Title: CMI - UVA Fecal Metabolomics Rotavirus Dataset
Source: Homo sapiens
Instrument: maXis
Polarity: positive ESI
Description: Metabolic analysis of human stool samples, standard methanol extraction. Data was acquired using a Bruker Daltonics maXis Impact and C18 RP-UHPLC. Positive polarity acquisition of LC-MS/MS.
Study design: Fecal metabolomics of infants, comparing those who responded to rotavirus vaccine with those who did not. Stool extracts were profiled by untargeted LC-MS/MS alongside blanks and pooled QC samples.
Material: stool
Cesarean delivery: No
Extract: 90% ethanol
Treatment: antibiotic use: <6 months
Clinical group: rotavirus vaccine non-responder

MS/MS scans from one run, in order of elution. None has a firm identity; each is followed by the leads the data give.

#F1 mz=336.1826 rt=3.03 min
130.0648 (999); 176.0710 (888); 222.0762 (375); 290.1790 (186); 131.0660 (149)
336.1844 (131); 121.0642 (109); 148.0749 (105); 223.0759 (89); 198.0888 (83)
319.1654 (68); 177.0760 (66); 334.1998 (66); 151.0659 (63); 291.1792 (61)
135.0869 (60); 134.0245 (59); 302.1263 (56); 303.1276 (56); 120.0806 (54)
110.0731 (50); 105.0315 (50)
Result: Likely formula C18H25NO5 ([M+H]+, ion C18H26NO5+).
Possible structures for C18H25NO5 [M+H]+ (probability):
  13% CCCCCC(=O)CC(NC(Cc1ccccc1)C(=O)O)C(=O)O (in silico)
  87% none of these

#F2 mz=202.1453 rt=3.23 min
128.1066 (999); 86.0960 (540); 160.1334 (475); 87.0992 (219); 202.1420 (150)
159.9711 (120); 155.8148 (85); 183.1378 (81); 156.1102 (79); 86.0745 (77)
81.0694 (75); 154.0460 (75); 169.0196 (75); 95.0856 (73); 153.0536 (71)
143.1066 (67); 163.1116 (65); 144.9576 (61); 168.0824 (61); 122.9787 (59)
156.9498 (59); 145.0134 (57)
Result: Mass differences fit C2H2O to 160.1334. Fragments with one fitting formula: 160.1334 C8H18NO2+, 143.1066 C8H15O2+, 95.0856 C7H11+, 86.0960 C5H12N+, 81.0694 C6H9+. Possible markers: 86.0960 (leucine or isoleucine immonium).

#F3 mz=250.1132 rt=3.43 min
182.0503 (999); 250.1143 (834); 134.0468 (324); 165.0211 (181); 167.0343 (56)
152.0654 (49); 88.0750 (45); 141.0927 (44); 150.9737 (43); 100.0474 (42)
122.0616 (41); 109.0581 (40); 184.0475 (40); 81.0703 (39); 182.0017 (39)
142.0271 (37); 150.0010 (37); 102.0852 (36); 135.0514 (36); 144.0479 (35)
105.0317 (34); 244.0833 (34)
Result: Mass differences fit C5H8 to 182.0503.

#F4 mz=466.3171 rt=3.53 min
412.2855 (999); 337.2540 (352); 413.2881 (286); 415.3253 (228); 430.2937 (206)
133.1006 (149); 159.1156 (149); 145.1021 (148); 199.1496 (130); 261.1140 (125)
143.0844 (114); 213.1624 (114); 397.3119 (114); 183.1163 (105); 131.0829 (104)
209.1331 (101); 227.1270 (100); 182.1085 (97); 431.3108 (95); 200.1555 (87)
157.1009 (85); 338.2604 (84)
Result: Likely glycocholic acid, CC(CCC(=O)NCC(=O)O)C1CCC2C3C(O)CC4CC(O)CCC4(C)C3CC(O)C12C (C26H43NO6, [M+H]+).
Possible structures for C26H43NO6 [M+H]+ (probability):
  84% glycocholic acid, CC(CCC(=O)NCC(=O)O)C1CCC2C3C(O)CC4CC(O)CCC4(C)C3CC(O)C12C
  16% none of these

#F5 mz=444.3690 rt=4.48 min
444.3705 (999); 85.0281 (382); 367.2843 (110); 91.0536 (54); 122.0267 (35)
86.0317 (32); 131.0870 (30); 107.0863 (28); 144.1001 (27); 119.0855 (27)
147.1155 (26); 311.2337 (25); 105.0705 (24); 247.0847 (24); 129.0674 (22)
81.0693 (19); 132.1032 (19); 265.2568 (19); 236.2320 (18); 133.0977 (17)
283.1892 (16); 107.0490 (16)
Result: Best ion formula, uncertain: C25H50NO5+.

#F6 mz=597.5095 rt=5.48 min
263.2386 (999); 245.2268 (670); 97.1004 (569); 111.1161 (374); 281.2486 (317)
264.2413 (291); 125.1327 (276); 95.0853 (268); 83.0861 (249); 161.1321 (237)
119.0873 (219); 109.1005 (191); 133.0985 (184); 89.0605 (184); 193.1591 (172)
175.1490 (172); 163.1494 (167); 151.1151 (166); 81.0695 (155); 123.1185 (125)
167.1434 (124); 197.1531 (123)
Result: Composition C36H69O6+; not identified further.

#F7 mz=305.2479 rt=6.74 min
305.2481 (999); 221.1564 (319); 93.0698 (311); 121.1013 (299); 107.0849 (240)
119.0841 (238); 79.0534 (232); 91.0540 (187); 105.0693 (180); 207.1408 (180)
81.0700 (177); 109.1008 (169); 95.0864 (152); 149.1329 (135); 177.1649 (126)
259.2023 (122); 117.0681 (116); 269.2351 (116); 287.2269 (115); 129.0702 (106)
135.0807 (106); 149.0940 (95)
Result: Composition C20H33O2+; not identified further.

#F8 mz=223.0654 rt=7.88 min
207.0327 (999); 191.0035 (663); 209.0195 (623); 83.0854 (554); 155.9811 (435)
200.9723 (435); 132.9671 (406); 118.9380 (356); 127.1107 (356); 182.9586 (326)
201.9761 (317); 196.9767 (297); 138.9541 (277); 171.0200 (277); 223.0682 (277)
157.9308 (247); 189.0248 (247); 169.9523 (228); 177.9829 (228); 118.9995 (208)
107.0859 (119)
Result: Fragments with one fitting formula: 107.0859 C8H11+, 83.0854 C6H11+.
